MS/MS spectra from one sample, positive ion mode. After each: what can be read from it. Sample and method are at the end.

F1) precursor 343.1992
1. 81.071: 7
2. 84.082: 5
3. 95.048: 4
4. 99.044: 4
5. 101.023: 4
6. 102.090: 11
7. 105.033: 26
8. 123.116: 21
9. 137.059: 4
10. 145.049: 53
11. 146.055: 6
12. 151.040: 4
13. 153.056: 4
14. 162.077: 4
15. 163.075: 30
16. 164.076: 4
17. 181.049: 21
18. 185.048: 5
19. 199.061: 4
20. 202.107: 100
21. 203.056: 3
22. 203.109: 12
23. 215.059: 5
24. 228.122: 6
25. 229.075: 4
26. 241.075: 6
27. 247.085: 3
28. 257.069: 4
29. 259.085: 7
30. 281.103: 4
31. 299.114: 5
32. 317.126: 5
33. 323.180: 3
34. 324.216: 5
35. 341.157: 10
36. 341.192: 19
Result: Small ions: 84.082 C5H10N+, 81.071 C6H9+. It comes off at 2.9 min.

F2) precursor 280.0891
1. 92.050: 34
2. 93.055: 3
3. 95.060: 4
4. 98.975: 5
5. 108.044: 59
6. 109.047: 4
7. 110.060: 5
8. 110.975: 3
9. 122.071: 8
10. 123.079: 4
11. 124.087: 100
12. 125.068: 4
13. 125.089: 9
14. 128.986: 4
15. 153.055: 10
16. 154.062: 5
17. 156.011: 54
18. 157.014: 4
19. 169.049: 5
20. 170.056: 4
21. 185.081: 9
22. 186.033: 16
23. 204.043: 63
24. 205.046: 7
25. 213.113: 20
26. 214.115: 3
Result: Likely metal adduct ion. (p = 0.53). It comes off at 2.5 min.

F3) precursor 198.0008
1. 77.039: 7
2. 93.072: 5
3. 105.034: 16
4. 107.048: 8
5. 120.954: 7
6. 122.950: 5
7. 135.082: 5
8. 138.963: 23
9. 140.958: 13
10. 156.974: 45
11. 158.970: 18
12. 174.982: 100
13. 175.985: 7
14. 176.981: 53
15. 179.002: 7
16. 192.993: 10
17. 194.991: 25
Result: Likely inorganic or metal-containing ion. (p = 0.80). It comes off at 1.7 min.

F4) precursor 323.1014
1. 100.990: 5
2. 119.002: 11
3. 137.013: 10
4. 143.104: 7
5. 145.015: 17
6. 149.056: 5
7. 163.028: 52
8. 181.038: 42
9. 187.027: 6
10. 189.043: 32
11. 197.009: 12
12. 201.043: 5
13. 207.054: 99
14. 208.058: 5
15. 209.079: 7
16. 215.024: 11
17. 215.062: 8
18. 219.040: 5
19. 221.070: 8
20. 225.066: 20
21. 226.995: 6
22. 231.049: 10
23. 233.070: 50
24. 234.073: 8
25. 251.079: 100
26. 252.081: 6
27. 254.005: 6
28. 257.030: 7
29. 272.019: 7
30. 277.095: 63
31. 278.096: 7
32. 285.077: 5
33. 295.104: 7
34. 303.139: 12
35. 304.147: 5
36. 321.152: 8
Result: Likely metal adduct ion. (p = 0.51). It comes off at 1.1 min.

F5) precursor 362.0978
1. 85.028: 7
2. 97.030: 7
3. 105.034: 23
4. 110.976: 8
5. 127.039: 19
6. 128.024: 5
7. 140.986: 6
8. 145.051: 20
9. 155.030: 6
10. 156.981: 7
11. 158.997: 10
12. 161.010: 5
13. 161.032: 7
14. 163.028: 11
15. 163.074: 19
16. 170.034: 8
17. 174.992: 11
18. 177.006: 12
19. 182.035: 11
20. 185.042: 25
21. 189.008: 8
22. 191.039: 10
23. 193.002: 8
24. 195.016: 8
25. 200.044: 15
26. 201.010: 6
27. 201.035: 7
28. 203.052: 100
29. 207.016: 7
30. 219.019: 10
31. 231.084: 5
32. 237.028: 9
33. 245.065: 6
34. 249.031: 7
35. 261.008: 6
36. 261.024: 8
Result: Losses from the precursor: C6H10O5 to 200.044, C6H12O6 to 182.035. It comes off at 0.4 min.

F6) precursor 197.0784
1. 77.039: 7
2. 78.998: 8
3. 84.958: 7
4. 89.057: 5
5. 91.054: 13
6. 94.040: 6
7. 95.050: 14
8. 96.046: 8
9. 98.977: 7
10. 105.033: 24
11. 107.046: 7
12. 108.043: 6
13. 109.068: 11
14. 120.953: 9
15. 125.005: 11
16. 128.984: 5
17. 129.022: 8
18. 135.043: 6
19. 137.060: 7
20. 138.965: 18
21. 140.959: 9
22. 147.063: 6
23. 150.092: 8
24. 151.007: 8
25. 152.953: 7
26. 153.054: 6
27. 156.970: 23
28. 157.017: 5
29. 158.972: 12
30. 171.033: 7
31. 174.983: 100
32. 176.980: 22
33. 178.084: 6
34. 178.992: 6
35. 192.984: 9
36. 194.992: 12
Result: Best ion formula, uncertain: C8H14NaO4+. This spectrum alone may not be enough to confirm it. Some main peaks are unassigned, so the spectrum may be mixed. It comes off at 0.6 min.

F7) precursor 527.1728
1. 127.041: 1
2. 181.051: 1
3. 181.082: 1
4. 185.042: 2 (C6H10NaO5+)
5. 220.070: 7
6. 221.075: 5
7. 253.106: 2
8. 265.106: 6
9. 265.141: 6 (C13H22NaO4+)
10. 267.087: 3
11. 267.119: 12
12. 267.156: 4 (C13H24NaO4+)
13. 268.119: 1
14. 269.138: 3
15. 281.136: 12
16. 282.139: 3
17. 283.150: 40
18. 284.155: 7
19. 285.111: 1
20. 285.143: 1
21. 309.128: 2 (C14H22NaO6+)
22. 323.146: 2 (C15H24NaO6+)
23. 329.084: 15
24. 330.084: 1
25. 337.105: 4 (C20H17O5+)
26. 383.133: 5
27. 384.136: 1
28. 425.138: 1
29. 465.172: 13 (C21H30NaO10+ (loss of CH2O3))
30. 466.179: 3
31. 467.154: 6 (C20H28NaO11+ (loss of C2H4O2))
32. 468.164: 1
33. 509.167: 1
34. 527.173: 100 (C22H32NaO13+ precursor)
Result: C22H32NaO13+; most likely C22H32O13 as [M+Na]+. No structure assigned. (p = 0.72). It comes off at 2.8 min.
Chance of each structure for C22H32O13 [M+Na]+: COc1cc(CC(O)CO)ccc1OC1OC(COC(=O)CC(C)(O)CC(=O)O)C(O)C(O)C1O (in silico) 10%; none of these 90%

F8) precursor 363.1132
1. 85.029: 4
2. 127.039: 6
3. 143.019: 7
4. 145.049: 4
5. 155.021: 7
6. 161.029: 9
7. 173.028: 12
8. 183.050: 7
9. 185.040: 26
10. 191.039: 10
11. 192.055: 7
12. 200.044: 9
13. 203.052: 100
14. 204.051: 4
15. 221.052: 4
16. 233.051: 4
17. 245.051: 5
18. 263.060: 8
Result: Candidate ion formulas, none certain: C16H19N4O4S+ (score 0.34, explains 100%). It comes off at 0.3 min.

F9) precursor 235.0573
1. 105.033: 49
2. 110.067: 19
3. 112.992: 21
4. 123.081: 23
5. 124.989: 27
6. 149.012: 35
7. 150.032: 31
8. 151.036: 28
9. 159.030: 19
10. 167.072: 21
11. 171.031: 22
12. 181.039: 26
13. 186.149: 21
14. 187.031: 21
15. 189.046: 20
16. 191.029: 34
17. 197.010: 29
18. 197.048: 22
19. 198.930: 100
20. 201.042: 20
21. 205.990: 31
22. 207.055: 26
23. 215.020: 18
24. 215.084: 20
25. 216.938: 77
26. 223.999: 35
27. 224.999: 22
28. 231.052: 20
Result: Ion formula C10H12NaO5+; adduct and structure open. This ion alone may not settle the call. It comes off at 0.8 min.

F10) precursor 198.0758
1. 83.037: 8
2. 98.976: 3
3. 110.062: 3
4. 110.975: 3
5. 111.032: 19
6. 112.038: 6 (C5H6NO2+ (loss of C4H6O2))
7. 125.048: 8
8. 126.054: 100 (C6H8NO2+ (loss of C3H4O2))
9. 128.985: 4
10. 134.059: 3
11. 136.077: 3
12. 137.059: 10 (C8H9O2+ (loss of CH3NO2))
13. 138.055: 7 (C7H8NO2+ (loss of C2H4O2))
14. 140.070: 4
15. 146.995: 5
16. 150.093: 3
17. 152.071: 23 (C8H10NO2+ (loss of CH2O2))
18. 153.077: 3
19. 156.976: 7
20. 165.007: 4
21. 168.067: 5 (C8H10NO3+ (loss of CH2O))
22. 174.986: 15
23. 176.979: 7
24. 193.000: 7
25. 194.992: 4
26. 198.076: 44 (C9H12NO4+ precursor)
Result: C9H12NO4+; most likely C9H11NO4 as [M+H]+. No structure assigned. (p = 0.84). It comes off at 0.4 min.

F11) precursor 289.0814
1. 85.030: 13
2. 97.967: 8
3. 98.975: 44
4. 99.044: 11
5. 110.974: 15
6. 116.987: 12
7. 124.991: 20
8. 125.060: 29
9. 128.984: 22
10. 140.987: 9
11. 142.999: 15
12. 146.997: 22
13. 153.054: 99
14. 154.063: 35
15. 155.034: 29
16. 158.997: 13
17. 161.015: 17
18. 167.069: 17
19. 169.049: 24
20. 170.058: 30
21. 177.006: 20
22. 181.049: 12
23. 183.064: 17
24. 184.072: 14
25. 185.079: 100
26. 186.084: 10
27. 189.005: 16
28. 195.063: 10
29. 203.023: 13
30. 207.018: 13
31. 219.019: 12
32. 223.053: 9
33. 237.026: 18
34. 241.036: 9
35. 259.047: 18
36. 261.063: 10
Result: Small ions: 85.030 C4H5O2+. It comes off at 2.5 min.

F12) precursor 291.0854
1. 84.960: 7
2. 105.045: 6
3. 111.043: 5 (C6H7O2+)
4. 119.051: 8 (C8H7O+)
5. 123.044: 67 (C7H7O2+)
6. 124.048: 9
7. 133.065: 4 (C9H9O+)
8. 137.061: 8 (C8H9O2+)
9. 139.038: 100 (C7H7O3+)
10. 140.042: 5
11. 141.057: 6 (C7H9O3+)
12. 143.047: 7
13. 147.023: 5
14. 147.044: 41 (C9H7O2+)
15. 151.038: 15 (C8H7O3+)
16. 158.998: 8
17. 161.059: 20 (C10H9O2+)
18. 165.057: 6 (C9H9O3+)
19. 171.030: 4 (C7H7O5+)
20. 179.003: 5
21. 181.017: 6
22. 184.006: 11
23. 197.009: 9 (C8H5O6+ (loss of C7H10))
24. 199.027: 9
25. 207.063: 14 (C11H11O4+ (loss of C4H4O2))
26. 215.021: 9
27. 217.039: 14
28. 225.005: 5
29. 233.082: 8 (C13H13O4+ (loss of C2H2O2))
30. 235.052: 11
31. 243.019: 23
32. 246.004: 14
33. 259.048: 5
34. 261.026: 54
35. 279.033: 6
36. 289.125: 8
Result: C15H15O6+; most likely C15H14O6 as [M+H]+. No structure assigned. (p = 0.72). It comes off at 1.8 min.
Chance of each structure for C15H14O6 [M+H]+: epicatechin, Oc1cc(O)c2c(c1)OC(c1ccc(O)c(O)c1)C(O)C2 26%; 3`,4,4`,5,7-Pentahydroxyflavan, Oc1cc(O)c2c(c1)OC(c1ccc(O)c(O)c1)CC2O 10%; none of these 64%

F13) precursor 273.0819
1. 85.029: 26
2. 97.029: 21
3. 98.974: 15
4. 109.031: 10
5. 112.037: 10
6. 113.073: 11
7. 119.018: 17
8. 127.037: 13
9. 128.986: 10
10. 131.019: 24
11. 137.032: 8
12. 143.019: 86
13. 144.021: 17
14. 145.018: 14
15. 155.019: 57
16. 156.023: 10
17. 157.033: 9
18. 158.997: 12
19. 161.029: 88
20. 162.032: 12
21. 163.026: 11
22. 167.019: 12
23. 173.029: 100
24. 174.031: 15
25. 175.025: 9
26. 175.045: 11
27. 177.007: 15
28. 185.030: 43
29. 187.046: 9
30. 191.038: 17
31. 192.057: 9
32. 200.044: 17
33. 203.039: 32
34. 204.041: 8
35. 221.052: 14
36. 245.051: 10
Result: Small ions: 113.073 C5H9N2O+, 85.029 C4H5O2+. It comes off at 0.3 min.

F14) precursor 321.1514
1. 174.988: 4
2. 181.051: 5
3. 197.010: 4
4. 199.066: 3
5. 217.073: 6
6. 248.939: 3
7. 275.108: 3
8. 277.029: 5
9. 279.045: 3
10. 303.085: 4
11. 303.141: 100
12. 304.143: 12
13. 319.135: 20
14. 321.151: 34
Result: Losses from the precursor: H2O to 303.141. It comes off at 1.7 min.

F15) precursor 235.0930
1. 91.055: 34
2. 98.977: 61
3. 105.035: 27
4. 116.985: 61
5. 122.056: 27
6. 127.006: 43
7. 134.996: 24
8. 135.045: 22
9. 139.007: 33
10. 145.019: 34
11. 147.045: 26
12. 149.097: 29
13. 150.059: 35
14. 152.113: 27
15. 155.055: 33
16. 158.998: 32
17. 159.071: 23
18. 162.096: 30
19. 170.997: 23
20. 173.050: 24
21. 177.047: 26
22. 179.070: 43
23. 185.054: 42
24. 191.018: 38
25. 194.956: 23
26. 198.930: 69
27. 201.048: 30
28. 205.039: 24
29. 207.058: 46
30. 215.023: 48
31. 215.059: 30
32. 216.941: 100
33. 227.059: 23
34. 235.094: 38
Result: Best ion formula, uncertain: C11H16NaO4+. May be an in-source fragment. It comes off at 2.8 min.

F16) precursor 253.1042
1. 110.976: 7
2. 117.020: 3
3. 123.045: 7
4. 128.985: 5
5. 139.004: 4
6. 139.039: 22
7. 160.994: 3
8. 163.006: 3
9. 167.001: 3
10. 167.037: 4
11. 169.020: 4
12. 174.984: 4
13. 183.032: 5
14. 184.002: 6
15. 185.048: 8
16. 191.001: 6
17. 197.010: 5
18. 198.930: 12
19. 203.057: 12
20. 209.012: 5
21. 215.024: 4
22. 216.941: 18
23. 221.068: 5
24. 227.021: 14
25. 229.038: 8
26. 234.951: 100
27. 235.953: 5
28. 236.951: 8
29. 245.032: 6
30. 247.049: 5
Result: Best ion formula, uncertain: C11H18NaO5+. This spectrum alone may not be enough to confirm it. Some main peaks are unassigned, so the spectrum may be mixed. It comes off at 1.3 min.

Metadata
Mass spectrometer: impact
Sample metadata: run type: blank; method: C18 reverse phase, positive ESI, Bruker Maxis Impact
Study: SEED Grants - - Fecal
